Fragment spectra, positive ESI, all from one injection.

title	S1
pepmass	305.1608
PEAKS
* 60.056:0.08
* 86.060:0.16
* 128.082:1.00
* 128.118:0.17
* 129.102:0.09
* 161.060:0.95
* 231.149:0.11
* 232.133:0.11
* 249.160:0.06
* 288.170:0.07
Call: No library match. Tentative formulas, best first: C15H21N4O3+ (score 0.71, explains 96%). Top candidate: [M+H]+ of C15H20N4O3. Assuming C15H21N4O3+: main product ions: 161.060 C10H9O2+, 128.118 C6H14N3+, 128.082 C5H10N3O+, 86.060 C4H8NO+. Retention 3.2 min.

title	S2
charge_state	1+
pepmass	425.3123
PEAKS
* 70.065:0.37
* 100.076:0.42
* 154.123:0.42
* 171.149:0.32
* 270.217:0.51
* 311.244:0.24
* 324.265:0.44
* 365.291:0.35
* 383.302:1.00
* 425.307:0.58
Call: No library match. Tentative formulas, best first: C22H41N4O4+ (score 0.56, explains 97%). Top candidate: [M+H]+ of C22H40N4O4. Assuming C22H41N4O4+: fragments: 383.302 C20H39N4O3+, 270.217 C14H28N3O2+. Mass differences fit C2H2O to 383.302, C2H4O2 to 365.291. Retention 3.1 min.

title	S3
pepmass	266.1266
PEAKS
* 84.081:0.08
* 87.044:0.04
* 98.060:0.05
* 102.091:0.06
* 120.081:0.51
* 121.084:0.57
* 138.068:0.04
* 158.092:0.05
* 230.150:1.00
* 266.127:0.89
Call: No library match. No formula scored well. Mass differences fit HCl to 230.150. By mass alone: 158.092 C6H12N3O2+, 120.081 C8H10N+, 102.091 C5H12NO+, 98.060 C5H8NO+, 84.081 C5H10N+. Commonly read as 120.081 (phenylalanine immonium), though other structures fit. Retention 1.6 min.

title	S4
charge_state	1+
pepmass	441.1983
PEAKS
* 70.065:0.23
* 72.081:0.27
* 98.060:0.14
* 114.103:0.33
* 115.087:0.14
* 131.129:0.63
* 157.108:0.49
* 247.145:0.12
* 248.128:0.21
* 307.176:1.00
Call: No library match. Tentative formulas, best first: C19H29N4O8+ (score 0.31, explains 95%). By mass alone: 157.108 C6H13N4O+, 131.129 C5H15N4+, 114.103 C5H12N3+, 72.081 C4H10N+, 70.065 C4H8N+. Commonly read as 70.065 (proline immonium), though other structures fit. Retention 1.8 min.

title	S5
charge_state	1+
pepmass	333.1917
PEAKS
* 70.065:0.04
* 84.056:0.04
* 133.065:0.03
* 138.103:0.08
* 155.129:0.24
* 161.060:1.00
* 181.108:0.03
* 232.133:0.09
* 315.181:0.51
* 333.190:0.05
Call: Likely formula C17H24N4O3 ([M+H]+, ion C17H25N4O3+). A better scan would help confirm this. Retention 3.0 min.

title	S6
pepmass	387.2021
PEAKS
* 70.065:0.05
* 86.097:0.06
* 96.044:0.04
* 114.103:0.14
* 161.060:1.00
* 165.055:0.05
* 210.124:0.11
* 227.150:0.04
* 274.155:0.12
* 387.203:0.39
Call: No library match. Tentative formulas, best first: C20H27N4O4+ (score 0.57, explains 96%). Top candidate: [M+H]+ of C20H26N4O4. Assuming C20H27N4O4+: fragment formulas: 161.060 C10H9O2+, 114.103 C5H12N3+. Retention 3.1 min.

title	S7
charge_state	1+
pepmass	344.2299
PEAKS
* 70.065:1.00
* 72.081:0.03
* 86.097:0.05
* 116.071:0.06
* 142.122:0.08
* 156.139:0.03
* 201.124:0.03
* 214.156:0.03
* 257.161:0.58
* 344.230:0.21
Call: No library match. No formula scored well. By mass alone: 116.071 C5H10NO2+, 86.097 C5H12N+, 70.065 C4H8N+. Commonly read as 70.065 (proline immonium), though other structures fit. Retention 1.4 min.

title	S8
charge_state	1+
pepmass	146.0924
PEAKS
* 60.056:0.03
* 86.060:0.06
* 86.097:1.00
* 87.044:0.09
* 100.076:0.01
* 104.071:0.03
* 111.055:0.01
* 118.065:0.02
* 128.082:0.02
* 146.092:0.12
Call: Ion formula C5H12N3O2+; adduct and structure open. Retention 2.0 min.

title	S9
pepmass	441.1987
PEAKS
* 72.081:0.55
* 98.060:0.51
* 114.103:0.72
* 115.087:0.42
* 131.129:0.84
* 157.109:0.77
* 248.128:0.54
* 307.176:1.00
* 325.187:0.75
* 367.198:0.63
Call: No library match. Tentative formulas, best first: C19H29N4O8+ (score 0.09, explains 96%). Mass differences fit C2H2O3 to 367.198. By mass alone: 157.109 C6H13N4O+, 131.129 C5H15N4+, 114.103 C5H12N3+, 98.060 C5H8NO+, 72.081 C4H10N+. Retention 1.4 min.

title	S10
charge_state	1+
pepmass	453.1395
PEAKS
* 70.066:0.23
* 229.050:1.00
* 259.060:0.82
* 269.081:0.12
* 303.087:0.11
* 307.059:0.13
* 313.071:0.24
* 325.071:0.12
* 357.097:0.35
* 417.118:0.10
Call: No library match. No formula scored well. Mass differences fit 2 H2O to 417.118. By mass alone: 70.066 C4H8N+. Commonly read as 70.066 (proline immonium), though other structures fit. Retention 2.5 min.

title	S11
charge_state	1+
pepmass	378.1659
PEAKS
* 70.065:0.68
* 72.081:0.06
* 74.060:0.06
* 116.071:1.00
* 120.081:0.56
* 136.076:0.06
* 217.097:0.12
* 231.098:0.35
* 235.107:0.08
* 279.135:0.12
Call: Fragment formulas: 231.098 C9H15N2O5+, 120.081 C8H10N+, 116.071 C5H10NO2+, 70.065 C4H8N+. [M+H]+ of C18H23N3O6; a weak lead is Phe-Asp-Pro, NC(Cc1ccccc1)C(=O)NC(CC(=O)O)C(=O)N1CCCC1C(=O)O or something close to it. Likely class: Carboxylic acids and derivatives. Retention 1.9 min.
Structure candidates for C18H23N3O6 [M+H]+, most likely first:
- Asp-Phe-Pro, NC(CC(=O)O)C(=O)NC(Cc1ccccc1)C(=O)N1CCCC1C(=O)O (0.30)
- Phe-Asp-Pro, NC(Cc1ccccc1)C(=O)NC(CC(=O)O)C(=O)N1CCCC1C(=O)O (0.13)
- something else (0.57)

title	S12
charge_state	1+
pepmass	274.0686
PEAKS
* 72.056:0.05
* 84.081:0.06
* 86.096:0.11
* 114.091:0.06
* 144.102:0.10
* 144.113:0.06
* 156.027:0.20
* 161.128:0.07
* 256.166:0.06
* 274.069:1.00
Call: Ion formula C12H13NNaO5+; adduct and structure open. Another ion of the same compound would help confirm this. Retention 2.1 min.

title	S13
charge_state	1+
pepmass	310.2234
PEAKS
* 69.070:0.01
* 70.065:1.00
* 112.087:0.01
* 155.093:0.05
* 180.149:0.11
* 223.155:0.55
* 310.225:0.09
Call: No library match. No formula scored well. By mass alone: 70.065 C4H8N+. Commonly read as 70.065 (proline immonium), though other structures fit. Retention 2.9 min.

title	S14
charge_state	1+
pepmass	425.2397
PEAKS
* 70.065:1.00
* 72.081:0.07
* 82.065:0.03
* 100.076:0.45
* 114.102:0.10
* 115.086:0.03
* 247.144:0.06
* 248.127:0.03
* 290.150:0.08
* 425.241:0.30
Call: Peaks explained: 114.102 C5H12N3+, 100.076 C5H10NO+, 70.065 C4H8N+. Best ion formula, uncertain: C20H33N4O6+. Retention 1.2 min.

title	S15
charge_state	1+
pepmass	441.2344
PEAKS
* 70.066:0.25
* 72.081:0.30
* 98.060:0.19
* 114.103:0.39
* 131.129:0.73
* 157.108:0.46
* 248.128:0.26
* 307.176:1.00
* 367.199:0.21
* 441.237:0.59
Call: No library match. Tentative formulas, best first: C20H33N4O7+ (score 0.29, explains 93%). By mass alone: 157.108 C6H13N4O+, 131.129 C5H15N4+, 114.103 C5H12N3+, 72.081 C4H10N+, 70.066 C4H8N+. Commonly read as 70.066 (proline immonium), though other structures fit. Retention 1.7 min.

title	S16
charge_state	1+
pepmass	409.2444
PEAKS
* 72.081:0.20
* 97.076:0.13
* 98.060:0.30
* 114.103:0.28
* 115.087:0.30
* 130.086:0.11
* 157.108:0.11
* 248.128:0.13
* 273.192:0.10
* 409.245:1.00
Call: Peaks explained: 115.087 C5H11N2O+, 114.103 C5H12N3+, 98.060 C5H8NO+, 72.081 C4H10N+. Likely formula C20H32N4O5 ([M+H]+, ion C20H33N4O5+). Retention 2.3 min.

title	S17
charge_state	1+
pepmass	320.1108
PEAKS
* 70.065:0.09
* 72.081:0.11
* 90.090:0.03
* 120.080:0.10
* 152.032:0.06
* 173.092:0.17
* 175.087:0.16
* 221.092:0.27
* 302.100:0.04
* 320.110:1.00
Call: Best ion formula, uncertain: C14H19NNaO6+. Another ion of the same compound would help confirm this. Retention 1.4 min.

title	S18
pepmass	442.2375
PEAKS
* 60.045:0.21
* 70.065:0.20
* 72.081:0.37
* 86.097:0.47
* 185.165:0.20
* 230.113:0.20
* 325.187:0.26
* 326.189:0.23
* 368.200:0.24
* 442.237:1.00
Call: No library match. Tentative formulas, best first: C21H36N3O5S+ (score 0.10, explains 79%). By mass alone: 86.097 C5H12N+, 72.081 C4H10N+, 70.065 C4H8N+, 60.045 C2H6NO+. Commonly read as 86.097 (leucine or isoleucine immonium), 70.065 (proline immonium), though other structures fit. Retention 1.2 min.

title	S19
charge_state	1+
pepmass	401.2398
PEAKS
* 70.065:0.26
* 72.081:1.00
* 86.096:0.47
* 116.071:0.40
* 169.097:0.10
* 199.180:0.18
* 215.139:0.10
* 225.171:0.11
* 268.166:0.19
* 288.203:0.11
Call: Likely formula C18H32N4O6 ([M+H]+, ion C18H33N4O6+). Retention 2.4 min.
Structure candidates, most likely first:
- CC(C)C(N)C(=O)NC(CO)C(=O)NC(C(=O)N1CCCC1C(=O)O)C(C)C as [M+H]+ (in silico) (0.09)
- CCCC(NC(=O)C(CO)NC(=O)C(N)C(C)C)C(=O)N1CCCC1C(=O)O as [M+H]+ (in silico) (0.06)
- CCCNC(=O)C1OC1C(=O)NC(C(=O)N1CCCC1C(=O)O)C(C)CC as [M+NH4]+ (0.04)
- something else (0.81)

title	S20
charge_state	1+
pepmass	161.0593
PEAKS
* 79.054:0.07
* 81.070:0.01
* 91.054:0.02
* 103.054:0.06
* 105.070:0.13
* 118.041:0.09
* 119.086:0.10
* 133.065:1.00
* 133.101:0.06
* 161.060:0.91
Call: Assigned ions: 133.065 C9H9O+, 105.070 C8H9+, 103.054 C8H7+, 79.054 C6H7+. Likely formula C10H10O3 ([M+H-H2O]+, ion C10H9O2+). Retention 2.7 min.
Structure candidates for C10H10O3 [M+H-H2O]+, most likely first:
- 3-Methoxycinnamic acid, COc1cccc(C=CC(=O)O)c1 (0.10)
- something else (0.90)

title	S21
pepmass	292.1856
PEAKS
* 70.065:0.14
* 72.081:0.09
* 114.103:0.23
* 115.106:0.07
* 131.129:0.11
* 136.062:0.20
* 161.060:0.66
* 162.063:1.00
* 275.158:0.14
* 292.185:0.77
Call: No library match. No formula scored well. Mass differences fit NH3 to 275.158. By mass alone: 131.129 C5H15N4+, 114.103 C5H12N3+, 72.081 C4H10N+, 70.065 C4H8N+. Retention 2.8 min.

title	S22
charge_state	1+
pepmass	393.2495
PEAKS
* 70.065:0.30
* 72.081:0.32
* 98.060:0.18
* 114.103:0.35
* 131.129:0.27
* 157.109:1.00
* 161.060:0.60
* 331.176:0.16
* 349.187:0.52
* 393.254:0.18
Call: Fragment formulas: 349.187 C17H25N4O4+, 161.060 C10H9O2+, 157.109 C6H13N4O+. Best ion formula, uncertain: C20H33N4O4+. Retention 2.6 min.

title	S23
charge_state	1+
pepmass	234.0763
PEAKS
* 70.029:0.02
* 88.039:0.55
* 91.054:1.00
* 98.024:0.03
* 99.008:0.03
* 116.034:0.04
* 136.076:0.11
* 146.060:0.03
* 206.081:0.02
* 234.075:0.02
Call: Tentatively Phenylacetylaspartic acid, O=C(O)CC(NC(=O)Cc1ccccc1)C(=O)O (C12H13NO5, [M+H-H2O]+). Likely class: Carboxylic acids and derivatives. Retention 2.2 min.
Structure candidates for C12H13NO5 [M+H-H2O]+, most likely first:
- Phenylacetylaspartic acid, O=C(O)CC(NC(=O)Cc1ccccc1)C(=O)O (0.69)
- something else (0.31)

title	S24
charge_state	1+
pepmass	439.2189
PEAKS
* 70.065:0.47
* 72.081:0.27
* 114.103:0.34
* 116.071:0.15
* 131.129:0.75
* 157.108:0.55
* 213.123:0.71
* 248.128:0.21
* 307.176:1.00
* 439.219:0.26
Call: Assigned ions: 307.176 C15H23N4O3+, 213.123 C10H17N2O3+, 131.129 C5H15N4+. Best ion formula, uncertain: C20H31N4O7+. Retention 2.6 min.

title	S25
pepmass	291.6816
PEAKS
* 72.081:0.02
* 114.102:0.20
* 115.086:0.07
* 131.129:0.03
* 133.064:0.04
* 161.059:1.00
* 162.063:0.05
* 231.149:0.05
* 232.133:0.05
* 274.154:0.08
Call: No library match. No formula scored well. Retention 3.1 min.

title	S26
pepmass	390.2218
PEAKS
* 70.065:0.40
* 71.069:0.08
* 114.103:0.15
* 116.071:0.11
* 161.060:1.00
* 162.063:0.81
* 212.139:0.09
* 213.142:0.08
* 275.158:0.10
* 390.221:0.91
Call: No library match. No formula scored well. By mass alone: 116.071 C5H10NO2+, 114.103 C5H12N3+, 70.065 C4H8N+. Commonly read as 70.065 (proline immonium), though other structures fit. Retention 3.1 min.

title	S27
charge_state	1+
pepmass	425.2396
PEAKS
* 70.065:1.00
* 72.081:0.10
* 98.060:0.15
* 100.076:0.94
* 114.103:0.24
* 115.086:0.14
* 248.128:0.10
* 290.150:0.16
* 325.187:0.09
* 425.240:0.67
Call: Fragment formulas: 290.150 C15H20N3O3+, 114.103 C5H12N3+, 100.076 C5H10NO+, 70.065 C4H8N+. Best ion formula, uncertain: C20H33N4O6+. Retention 1.6 min.

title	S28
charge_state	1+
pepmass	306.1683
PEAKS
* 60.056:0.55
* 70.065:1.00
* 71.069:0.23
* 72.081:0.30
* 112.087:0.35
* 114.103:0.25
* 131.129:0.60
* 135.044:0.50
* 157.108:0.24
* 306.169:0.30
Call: Best ion formula, uncertain: C15H25NNaO4+. Another ion of the same compound would help confirm this. Retention 2.7 min.

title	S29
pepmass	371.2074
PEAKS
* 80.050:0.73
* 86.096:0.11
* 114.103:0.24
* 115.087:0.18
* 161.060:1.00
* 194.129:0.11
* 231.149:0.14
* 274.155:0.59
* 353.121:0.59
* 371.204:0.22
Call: Likely formula C20H26N4O3 ([M+H]+, ion C20H27N4O3+). A better scan would help confirm this. Retention 3.2 min.

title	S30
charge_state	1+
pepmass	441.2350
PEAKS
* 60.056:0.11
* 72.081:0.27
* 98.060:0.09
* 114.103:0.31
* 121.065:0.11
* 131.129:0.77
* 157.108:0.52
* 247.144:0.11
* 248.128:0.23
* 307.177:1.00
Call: Best ion formula, uncertain: C20H33N4O7+. Another ion of the same compound would help confirm this. Retention 2.4 min.

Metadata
Source given for the study: environmental samples
Acquired on: Q Exactive
Method: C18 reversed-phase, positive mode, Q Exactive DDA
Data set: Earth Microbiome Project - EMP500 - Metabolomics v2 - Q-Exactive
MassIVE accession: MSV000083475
